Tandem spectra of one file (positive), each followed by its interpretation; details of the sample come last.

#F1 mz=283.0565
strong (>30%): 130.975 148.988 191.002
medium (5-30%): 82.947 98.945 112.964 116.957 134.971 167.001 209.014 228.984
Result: Reads as inorganic or metal-containing ion. Confidence 0.80. Retention 146 s.

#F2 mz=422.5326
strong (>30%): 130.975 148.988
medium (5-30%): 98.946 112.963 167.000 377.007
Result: Reads as inorganic or metal-containing ion. Confidence 0.80. Retention 148 s.

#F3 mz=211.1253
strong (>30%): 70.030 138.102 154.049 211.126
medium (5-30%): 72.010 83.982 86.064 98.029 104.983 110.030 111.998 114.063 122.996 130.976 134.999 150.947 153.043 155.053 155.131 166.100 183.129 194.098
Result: Precursor loses CO to 183.129. Retention 150 s.

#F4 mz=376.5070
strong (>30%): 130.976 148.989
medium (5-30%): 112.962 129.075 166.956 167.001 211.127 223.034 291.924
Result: Reads as inorganic or metal-containing ion. This scan alone may not settle the call. Confidence 0.78. Retention 151 s.

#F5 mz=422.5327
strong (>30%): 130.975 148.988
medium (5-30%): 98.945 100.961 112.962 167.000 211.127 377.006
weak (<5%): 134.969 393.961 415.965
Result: Reads as inorganic or metal-containing ion. Confidence 0.80. Retention 151 s.

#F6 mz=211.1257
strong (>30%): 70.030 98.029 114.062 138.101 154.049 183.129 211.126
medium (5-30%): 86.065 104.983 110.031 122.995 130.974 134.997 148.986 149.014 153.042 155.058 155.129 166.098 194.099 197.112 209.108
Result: Precursor loses NH3 to 194.099, CO to 183.129. Retention 152 s.

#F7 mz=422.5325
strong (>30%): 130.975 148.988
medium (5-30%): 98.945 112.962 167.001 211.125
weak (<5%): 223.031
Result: Reads as inorganic or metal-containing ion. Confidence 0.80. Retention 153 s.

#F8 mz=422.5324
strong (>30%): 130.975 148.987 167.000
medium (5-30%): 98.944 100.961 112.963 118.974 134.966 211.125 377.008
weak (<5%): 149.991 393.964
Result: Reads as inorganic or metal-containing ion. Confidence 0.80. Retention 154 s.

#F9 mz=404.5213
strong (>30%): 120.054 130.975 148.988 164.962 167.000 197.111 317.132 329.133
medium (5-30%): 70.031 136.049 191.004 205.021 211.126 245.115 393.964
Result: Reads as inorganic or metal-containing ion. This scan alone may not settle the call. Confidence 0.76. Retention 158 s.

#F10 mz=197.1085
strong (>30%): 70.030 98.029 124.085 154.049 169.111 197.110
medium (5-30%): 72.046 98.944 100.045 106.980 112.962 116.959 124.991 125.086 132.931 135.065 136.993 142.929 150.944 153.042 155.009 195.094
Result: Unknown. Retention 170 s.

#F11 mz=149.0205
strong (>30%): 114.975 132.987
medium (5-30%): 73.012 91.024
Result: Reads as inorganic or metal-containing ion. Confidence 0.65. Retention 177 s.

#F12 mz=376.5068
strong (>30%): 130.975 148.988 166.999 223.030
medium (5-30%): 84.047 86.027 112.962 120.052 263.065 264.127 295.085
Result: Reads as inorganic or metal-containing ion. This scan alone may not settle the call. Confidence 0.78. Retention 185 s.

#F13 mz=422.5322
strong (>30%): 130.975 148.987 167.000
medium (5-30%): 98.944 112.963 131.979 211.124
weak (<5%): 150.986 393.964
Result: Reads as inorganic or metal-containing ion. Confidence 0.80. Retention 186 s.

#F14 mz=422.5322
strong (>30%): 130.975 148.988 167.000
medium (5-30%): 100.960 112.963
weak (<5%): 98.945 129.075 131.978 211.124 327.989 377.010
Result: Reads as inorganic or metal-containing ion. Confidence 0.80. Retention 187 s.

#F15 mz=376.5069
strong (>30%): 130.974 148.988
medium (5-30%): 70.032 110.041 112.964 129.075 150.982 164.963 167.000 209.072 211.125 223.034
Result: Reads as inorganic or metal-containing ion. This scan alone may not settle the call. Confidence 0.78. Retention 188 s.

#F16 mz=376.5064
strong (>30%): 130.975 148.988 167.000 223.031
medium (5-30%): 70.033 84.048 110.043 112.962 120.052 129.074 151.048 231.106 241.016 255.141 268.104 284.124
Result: Reads as inorganic or metal-containing ion. This scan alone may not settle the call. Confidence 0.73. Retention 190 s.

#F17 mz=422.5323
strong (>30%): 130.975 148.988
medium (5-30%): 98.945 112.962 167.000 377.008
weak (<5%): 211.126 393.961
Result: Reads as inorganic or metal-containing ion. Confidence 0.80. Retention 191 s.

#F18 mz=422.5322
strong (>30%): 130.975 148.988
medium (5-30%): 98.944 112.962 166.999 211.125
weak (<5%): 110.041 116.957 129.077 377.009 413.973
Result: Reads as inorganic or metal-containing ion. Confidence 0.80. Retention 192 s.

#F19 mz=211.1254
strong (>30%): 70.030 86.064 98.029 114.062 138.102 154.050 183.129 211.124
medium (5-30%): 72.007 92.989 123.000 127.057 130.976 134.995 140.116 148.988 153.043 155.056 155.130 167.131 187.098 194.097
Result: Precursor loses CO to 183.129. Retention 224 s.

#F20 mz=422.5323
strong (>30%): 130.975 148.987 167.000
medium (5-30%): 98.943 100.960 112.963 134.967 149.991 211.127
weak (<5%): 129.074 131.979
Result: Reads as inorganic or metal-containing ion. Confidence 0.80. Retention 225 s.

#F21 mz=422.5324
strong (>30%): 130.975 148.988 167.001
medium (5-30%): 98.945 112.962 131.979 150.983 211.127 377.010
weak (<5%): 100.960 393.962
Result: Reads as inorganic or metal-containing ion. Confidence 0.80. Retention 226 s.

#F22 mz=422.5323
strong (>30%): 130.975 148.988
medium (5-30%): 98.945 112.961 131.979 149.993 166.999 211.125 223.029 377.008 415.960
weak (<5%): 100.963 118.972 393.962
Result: Reads as inorganic or metal-containing ion. Confidence 0.80. Retention 228 s.

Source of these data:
MS platform: impact HD
Run type: pooled QC
Study: Human Skin Microbiome Isolates
MassIVE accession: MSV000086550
